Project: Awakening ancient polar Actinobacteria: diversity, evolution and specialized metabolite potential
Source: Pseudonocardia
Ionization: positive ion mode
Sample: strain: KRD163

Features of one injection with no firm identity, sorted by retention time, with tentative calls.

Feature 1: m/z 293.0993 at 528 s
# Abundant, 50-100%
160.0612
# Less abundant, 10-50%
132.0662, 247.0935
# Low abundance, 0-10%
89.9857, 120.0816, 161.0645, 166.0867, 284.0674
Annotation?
Likely EDTA, O=C(O)CN(CCN(CC(=O)O)CC(=O)O)CC(=O)O or a close isomer (C10H16N2O8, [M+H]+). Class: Carboxylic acids and derivatives.
Ranked candidates for C10H16N2O8 [M+H]+: EDTA, O=C(O)CN(CCN(CC(=O)O)CC(=O)O)CC(=O)O, p=0.46; other, p=0.54

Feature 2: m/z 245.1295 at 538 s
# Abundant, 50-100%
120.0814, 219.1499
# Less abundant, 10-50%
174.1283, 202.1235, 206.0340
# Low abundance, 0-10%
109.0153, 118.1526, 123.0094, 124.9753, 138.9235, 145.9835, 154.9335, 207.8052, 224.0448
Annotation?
Best ion formula, uncertain: C14H17N2O2+.
Ranked candidates for C14H16N2O2 [M+H]+: cyclo(L-Phe-D-Pro), O=C1NC(Cc2ccccc2)C(=O)N2CCCC12, p=0.10; other, p=0.90

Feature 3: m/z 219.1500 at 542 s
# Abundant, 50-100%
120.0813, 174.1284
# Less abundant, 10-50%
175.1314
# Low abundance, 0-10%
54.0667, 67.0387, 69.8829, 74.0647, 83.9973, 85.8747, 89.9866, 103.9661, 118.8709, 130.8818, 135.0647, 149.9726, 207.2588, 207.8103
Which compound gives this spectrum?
The ion is C13H19N2O+. Class: Carboxylic acids and derivatives. This scan alone may not settle the call.
Ranked candidates: 3-benzyl-6,6-dimethylpiperazin-2-one, CC1(C)CNC(Cc2ccccc2)C(=O)N1 as [M+H]+, p=0.13; 2-[(2-hydroxy-2-phenylethyl)amino]-3-methylbutanamide, CC(C)C(NCC(O)c1ccccc1)C(N)=O as [M+H-H2O]+, p=0.03; other, p=0.84

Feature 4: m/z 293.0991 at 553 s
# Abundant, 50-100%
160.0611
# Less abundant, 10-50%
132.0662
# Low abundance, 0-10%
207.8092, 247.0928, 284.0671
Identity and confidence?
Best ion formula, uncertain: C10H17N2O8+. This spectrum alone may not be enough to confirm it.
Ranked candidates for C10H16N2O8 [M+H]+: EDTA, O=C(O)CN(CCN(CC(=O)O)CC(=O)O)CC(=O)O, p=0.48; other, p=0.52

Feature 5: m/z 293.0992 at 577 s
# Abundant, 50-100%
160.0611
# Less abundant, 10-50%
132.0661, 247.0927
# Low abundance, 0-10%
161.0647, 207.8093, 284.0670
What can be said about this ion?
Best ion formula, uncertain: C10H17N2O8+. This spectrum alone may not be enough to confirm it.
Ranked candidates for C10H16N2O8 [M+H]+: EDTA, O=C(O)CN(CCN(CC(=O)O)CC(=O)O)CC(=O)O, p=0.42; other, p=0.58

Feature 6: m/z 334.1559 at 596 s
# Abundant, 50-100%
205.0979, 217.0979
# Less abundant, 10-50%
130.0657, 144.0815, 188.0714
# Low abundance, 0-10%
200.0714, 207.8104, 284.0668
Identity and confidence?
Likely O=C(O)C(Cc1c[nH]c2ccccc12)NCc1c[nH]c2ccccc12 or a close isomer (C20H19N3O2, [M+H]+). Class: Indoles and derivatives.
Ranked candidates for C20H19N3O2 [M+H]+: O=C(O)C(Cc1c[nH]c2ccccc12)NCc1c[nH]c2ccccc12, p=0.41; other, p=0.59

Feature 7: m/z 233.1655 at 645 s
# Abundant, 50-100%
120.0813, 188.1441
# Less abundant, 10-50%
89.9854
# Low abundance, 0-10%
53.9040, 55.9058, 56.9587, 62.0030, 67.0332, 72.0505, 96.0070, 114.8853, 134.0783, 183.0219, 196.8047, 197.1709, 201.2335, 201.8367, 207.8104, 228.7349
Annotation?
Best ion formula, uncertain: C14H21N2O+.
Ranked candidates for C14H20N2O [M+H]+: 2-(cyclopentylamino)-3-phenylpropanamide, NC(=O)C(Cc1ccccc1)NC1CCCC1, p=0.11; other, p=0.89

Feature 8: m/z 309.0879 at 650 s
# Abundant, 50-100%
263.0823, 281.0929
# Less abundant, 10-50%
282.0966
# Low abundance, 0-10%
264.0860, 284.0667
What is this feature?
[M+H]+ of C17H12N2O4, probably Flazin, O=C(O)c1cc2c([nH]c3ccccc32)c(-c2ccc(CO)o2)n1.
Ranked candidates for C17H12N2O4 [M+H]+: Flazin, O=C(O)c1cc2c([nH]c3ccccc32)c(-c2ccc(CO)o2)n1, p=0.76; other, p=0.24

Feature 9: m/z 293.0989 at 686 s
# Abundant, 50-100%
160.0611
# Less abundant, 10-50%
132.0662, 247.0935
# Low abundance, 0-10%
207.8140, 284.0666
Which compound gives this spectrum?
Best ion formula, uncertain: C10H17N2O8+. This spectrum alone may not be enough to confirm it.
Ranked candidates for C10H16N2O8 [M+H]+: EDTA, O=C(O)CN(CCN(CC(=O)O)CC(=O)O)CC(=O)O, p=0.48; other, p=0.52

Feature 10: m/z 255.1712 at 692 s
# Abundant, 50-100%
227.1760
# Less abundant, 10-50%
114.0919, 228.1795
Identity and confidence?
Ion C13H23N2O3+, likely [M+H]+ of C13H22N2O3; structure open. Class: Carboxylic acids and derivatives.

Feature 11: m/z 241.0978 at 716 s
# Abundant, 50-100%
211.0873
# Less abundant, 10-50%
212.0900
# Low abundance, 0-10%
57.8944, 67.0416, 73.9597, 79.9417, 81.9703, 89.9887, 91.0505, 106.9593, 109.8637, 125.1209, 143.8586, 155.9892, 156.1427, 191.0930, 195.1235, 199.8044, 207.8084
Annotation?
Best ion formula, uncertain: C14H13N2O2+.

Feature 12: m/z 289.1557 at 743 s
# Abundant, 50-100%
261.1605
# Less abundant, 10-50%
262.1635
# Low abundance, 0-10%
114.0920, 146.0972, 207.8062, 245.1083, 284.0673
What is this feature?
Ranked ion formulas (unconfirmed): C16H21N2O3+, score 0.50. Losses from the precursor: CO to 261.1605. By mass alone: 146.0972 C10H12N+, 114.0920 C6H12NO+.

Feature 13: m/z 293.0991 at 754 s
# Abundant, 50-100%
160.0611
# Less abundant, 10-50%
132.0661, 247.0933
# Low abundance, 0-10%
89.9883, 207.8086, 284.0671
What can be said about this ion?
Best ion formula, uncertain: C10H17N2O8+. This spectrum alone may not be enough to confirm it.
Ranked candidates for C10H16N2O8 [M+H]+: EDTA, O=C(O)CN(CCN(CC(=O)O)CC(=O)O)CC(=O)O, p=0.48; other, p=0.52

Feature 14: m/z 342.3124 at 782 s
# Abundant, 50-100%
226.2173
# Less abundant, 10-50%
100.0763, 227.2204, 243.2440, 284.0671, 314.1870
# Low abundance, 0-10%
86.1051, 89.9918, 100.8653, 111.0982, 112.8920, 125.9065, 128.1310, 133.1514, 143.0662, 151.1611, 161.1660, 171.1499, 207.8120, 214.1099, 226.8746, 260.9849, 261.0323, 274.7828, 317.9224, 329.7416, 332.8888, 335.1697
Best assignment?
Ranked ion formulas (unconfirmed): C19H40N3O2+, score 0.08. By mass alone: 171.1499 C9H19N2O+, 100.0763 C5H10NO+.

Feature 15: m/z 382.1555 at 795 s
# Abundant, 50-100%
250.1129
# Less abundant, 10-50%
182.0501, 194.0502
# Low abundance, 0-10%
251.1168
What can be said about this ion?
[M+H]+ of C16H23N5O4S, probably CSc1nc(NCC=C(C)C)c2ncn(C3OC(CO)C(O)C3O)c2n1. Class: Purine nucleosides.
Ranked candidates for C16H23N5O4S [M+H]+: CSc1nc(NCC=C(C)C)c2ncn(C3OC(CO)C(O)C3O)c2n1, p=0.74; other, p=0.26

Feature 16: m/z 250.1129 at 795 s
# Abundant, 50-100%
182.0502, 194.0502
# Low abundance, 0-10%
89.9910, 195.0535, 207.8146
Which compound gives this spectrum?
Losses from the precursor: C4H8 to 194.0502, C5H8 to 182.0502.

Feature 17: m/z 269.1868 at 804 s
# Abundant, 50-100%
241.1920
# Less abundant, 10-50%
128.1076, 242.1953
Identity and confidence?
Best ion formula, uncertain: C14H25N2O3+.

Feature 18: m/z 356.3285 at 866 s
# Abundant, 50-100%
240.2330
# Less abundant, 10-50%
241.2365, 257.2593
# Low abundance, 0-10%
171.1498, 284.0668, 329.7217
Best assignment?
Ranked ion formulas (unconfirmed): C20H42N3O2+, score 0.18. By mass alone: 171.1498 C9H19N2O+.

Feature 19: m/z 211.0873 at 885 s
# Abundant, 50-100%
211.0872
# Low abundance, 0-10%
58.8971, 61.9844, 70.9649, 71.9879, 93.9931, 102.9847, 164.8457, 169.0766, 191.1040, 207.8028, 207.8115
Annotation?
Best ion formula, uncertain: C13H11N2O+.
